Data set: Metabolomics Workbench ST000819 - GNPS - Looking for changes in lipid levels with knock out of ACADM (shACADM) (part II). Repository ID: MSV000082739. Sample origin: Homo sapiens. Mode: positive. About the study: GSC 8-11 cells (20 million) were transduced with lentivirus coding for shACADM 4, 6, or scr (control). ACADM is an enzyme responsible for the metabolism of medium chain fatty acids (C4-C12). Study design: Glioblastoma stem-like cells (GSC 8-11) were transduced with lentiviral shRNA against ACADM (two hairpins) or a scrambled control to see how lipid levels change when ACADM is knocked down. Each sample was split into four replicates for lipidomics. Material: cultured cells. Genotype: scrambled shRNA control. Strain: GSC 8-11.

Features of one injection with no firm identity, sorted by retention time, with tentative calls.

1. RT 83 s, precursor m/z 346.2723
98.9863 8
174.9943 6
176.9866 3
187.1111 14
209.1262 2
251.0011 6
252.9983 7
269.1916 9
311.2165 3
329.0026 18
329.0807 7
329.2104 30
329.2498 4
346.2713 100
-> Ion formula probably C20H37NNaO2+. This ion alone may not settle the call.

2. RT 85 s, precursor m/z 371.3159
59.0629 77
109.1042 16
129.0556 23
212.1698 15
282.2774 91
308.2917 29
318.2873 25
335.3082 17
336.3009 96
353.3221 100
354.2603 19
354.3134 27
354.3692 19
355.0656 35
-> No confident match or formula.

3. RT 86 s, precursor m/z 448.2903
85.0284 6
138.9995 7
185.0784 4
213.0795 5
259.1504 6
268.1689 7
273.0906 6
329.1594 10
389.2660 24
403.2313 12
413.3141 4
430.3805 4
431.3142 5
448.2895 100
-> Precursor loses C2H7N to 403.2313. Low-mass fragments fit 85.0284 C4H5O2+.
